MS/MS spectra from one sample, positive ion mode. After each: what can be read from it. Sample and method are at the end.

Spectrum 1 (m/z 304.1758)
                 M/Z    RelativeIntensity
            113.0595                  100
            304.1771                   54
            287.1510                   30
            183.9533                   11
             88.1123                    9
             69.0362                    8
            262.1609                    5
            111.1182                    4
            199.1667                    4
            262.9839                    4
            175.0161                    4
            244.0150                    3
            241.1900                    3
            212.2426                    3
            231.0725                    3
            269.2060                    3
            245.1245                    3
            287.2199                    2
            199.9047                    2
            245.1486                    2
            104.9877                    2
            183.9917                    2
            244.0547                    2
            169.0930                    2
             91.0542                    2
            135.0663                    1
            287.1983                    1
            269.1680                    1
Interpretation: Tentative composition C14H26NO6+. The call may need more than this one scan. Observed at 4.4 min.
Peaks: 111.1182 C8H15+; 113.0595 C6H9O2+; 287.1510 C14H23O6+ loss of NH3; 304.1771 C14H26NO6+ precursor

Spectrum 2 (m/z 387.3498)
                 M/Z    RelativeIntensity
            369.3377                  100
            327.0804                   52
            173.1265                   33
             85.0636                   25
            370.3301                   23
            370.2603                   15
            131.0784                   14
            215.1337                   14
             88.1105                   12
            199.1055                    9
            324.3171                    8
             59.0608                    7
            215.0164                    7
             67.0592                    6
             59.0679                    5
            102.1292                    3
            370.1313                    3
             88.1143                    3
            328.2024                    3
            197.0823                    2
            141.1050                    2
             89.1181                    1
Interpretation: C23H47O4+; most likely C23H46O4 as [M+H]+. No structure assigned. Observed at 4.0 min.

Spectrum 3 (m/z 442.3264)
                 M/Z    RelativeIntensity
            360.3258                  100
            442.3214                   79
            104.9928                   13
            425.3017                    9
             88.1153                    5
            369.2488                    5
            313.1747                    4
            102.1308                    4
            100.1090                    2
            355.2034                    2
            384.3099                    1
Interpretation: Tentative formulas, best first: C23H44N3O5+, score 0.35. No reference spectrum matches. Observed at 4.5 min.

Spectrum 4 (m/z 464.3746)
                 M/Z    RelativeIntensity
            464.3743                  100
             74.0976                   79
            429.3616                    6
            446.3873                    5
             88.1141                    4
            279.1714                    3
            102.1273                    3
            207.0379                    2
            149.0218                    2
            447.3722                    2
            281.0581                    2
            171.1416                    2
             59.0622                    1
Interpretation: Tentative composition C28H50NO4+. Observed at 4.0 min.
Peaks: 74.0976 C4H12N+; 464.3743 C28H50NO4+ precursor

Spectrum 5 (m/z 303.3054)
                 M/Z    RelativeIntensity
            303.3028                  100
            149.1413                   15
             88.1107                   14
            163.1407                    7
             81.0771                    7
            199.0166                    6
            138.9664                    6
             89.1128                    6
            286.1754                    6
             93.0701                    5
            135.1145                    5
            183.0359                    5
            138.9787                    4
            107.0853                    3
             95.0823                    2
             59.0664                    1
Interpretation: By mass alone: 93.0701 C7H9+. No formula scored well. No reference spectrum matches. Observed at 4.4 min.

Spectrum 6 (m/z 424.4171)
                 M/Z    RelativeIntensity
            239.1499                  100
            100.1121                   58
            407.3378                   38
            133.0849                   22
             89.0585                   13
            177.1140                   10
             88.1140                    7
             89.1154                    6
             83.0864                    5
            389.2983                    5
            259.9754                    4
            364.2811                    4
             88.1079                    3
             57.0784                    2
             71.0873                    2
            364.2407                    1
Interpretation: By mass alone: 100.1121 C6H14N+, 83.0864 C6H11+. No formula scored well. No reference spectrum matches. Observed at 4.0 min.

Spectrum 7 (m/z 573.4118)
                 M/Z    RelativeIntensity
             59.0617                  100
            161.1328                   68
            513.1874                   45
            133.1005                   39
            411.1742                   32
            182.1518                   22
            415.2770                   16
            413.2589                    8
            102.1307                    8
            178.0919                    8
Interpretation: By mass alone: 161.1328 C12H17+, 59.0617 C2H7N2+. No formula scored well. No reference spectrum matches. Observed at 4.0 min.

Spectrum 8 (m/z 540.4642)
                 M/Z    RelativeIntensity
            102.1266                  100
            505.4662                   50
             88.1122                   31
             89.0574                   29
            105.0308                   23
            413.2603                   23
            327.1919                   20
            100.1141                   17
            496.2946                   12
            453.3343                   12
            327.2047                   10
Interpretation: By mass alone: 102.1266 C6H16N+, 88.1122 C5H14N+. No formula scored well. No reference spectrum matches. Observed at 4.0 min.

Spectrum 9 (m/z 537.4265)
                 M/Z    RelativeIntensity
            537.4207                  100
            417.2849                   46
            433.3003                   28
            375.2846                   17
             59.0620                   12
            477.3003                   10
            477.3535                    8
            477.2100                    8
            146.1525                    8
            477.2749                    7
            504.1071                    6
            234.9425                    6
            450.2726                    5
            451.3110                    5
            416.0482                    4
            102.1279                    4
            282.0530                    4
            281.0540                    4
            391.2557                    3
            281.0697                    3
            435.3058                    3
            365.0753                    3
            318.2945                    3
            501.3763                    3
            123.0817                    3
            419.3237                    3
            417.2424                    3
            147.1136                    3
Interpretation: By mass alone: 123.0817 C8H11O+, 102.1279 C6H16N+. No formula scored well. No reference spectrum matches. Observed at 4.2 min.

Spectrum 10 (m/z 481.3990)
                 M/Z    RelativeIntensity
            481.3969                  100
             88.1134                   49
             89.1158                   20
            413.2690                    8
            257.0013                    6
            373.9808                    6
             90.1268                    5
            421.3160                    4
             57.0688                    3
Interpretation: By mass alone: 88.1134 C5H14N+, 57.0688 C4H9+. No formula scored well. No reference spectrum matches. Observed at 4.0 min.

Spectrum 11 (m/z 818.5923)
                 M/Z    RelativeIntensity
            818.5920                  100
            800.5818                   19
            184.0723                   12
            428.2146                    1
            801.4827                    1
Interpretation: C44H85NO10P+; most likely C44H84NO10P as [M+H]+. No structure assigned. Class: Glycerophospholipids. A better scan would help confirm this. Observed at 4.3 min.
Peaks: 184.0723 C5H15NO4P+; 800.5818 C44H83NO9P+ loss of H2O; 818.5920 C44H85NO10P+ precursor

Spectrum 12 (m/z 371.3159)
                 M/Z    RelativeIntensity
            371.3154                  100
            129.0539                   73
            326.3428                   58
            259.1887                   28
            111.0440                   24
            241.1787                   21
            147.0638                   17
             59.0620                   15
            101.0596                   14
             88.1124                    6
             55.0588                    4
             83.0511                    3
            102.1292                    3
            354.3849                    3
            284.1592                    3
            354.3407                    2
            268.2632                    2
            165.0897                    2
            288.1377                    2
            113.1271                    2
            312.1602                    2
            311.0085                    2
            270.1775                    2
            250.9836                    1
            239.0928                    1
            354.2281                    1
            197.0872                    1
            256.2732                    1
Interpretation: C22H43O4+; most likely C22H42O4 as [M+H]+. No structure assigned. Class: Fatty Acyls. A better scan would help confirm this. Observed at 4.1 min.
Chance of each structure for C22H42O4 [M+H]+: Di(2-ethylhexyl) adipate, CCCCC(CC)COC(=O)CCCCC(=O)OCC(CC)CCCC (30%); Dioctyl adipate, CCCCCCCCOC(=O)CCCCC(=O)OCCCCCCCC (9%); none of these (61%)
Peaks: 101.0596 C5H9O2+; 111.0440 C6H7O2+; 129.0539 C6H9O3+; 241.1787 C14H25O3+; 371.3154 C22H43O4+ precursor

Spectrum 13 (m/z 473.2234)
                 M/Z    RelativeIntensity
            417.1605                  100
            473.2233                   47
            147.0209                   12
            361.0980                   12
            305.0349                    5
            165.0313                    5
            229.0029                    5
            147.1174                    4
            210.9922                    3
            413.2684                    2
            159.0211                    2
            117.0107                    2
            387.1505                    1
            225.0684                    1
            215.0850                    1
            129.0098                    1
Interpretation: Mass differences fit C4H8 to 417.1605. Tentative formulas, best first: C23H39O6P2+, score 0.17. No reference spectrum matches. Observed at 4.6 min.

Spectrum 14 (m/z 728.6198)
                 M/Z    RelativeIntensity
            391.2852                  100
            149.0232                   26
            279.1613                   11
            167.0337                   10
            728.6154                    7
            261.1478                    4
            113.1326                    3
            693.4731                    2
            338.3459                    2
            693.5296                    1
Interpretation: Tentative formulas, best first: C46H82NO5+, score 0.45. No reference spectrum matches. Observed at 4.5 min.

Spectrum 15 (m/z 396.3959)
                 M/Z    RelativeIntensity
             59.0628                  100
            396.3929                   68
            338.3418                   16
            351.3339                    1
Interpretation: Tentative composition C24H50N3O+. This ion alone may not settle the call. Some main peaks are unassigned, so the spectrum may be mixed. Observed at 4.5 min.

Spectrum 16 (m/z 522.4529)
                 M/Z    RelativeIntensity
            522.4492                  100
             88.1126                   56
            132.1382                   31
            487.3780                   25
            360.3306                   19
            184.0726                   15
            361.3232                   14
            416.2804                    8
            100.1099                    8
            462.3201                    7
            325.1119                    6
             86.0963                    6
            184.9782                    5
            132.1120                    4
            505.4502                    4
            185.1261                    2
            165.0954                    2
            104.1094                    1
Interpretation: By mass alone: 132.1382 C7H18NO+, 88.1126 C5H14N+, 86.0963 C5H12N+. No formula scored well. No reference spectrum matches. Observed at 4.5 min.

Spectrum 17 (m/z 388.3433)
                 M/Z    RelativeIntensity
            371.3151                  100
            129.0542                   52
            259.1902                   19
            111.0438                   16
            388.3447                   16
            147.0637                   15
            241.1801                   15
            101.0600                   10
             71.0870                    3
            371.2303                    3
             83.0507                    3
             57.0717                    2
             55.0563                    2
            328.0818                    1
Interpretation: Likely Di(2-ethylhexyl) adipate, CCCCC(CC)COC(=O)CCCCC(=O)OCC(CC)CCCC (C22H42O4, [M+NH4]+). Class: Fatty Acyls. Observed at 4.1 min.
Chance of each structure for C22H42O4 [M+NH4]+: Di(2-ethylhexyl) adipate, CCCCC(CC)COC(=O)CCCCC(=O)OCC(CC)CCCC (85%); Dioctyl adipate, CCCCCCCCOC(=O)CCCCC(=O)OCCCCCCCC (7%); none of these (8%)
Peaks: 101.0600 C5H9O2+; 111.0438 C6H7O2+; 129.0542 C6H9O3+; 259.1902 C14H27O4+ from *OC(=O)CCCCC(=O)OCC(CC)CCCC; 371.3151 C22H43O4+ loss of NH3; 388.3447 C22H46NO4+ precursor

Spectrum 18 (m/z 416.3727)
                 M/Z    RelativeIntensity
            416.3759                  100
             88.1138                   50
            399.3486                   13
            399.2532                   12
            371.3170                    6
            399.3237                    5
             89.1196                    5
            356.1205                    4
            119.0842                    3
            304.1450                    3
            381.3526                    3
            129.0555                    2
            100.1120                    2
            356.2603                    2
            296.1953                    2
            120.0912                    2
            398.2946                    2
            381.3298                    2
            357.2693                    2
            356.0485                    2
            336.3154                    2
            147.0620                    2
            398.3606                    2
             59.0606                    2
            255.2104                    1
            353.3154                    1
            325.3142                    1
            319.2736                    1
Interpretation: Tentative composition C24H50NO4+. A better scan would help confirm this. Observed at 4.2 min.

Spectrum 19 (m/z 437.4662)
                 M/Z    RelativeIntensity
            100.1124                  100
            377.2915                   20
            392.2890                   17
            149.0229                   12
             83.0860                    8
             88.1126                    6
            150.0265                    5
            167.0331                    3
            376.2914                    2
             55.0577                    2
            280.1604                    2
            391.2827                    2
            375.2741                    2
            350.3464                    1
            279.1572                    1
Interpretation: By mass alone: 100.1124 C6H14N+, 88.1126 C5H14N+, 83.0860 C6H11+. No formula scored well. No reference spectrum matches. Observed at 4.4 min.

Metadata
Sample origin: Rattus norvegicus
Run details: time: 106 week of age; sex: Female; treatment: 8 weeks exercise training; material: plasma; strain: low responder to training (LRT); method: RP LC-QTOF
Title: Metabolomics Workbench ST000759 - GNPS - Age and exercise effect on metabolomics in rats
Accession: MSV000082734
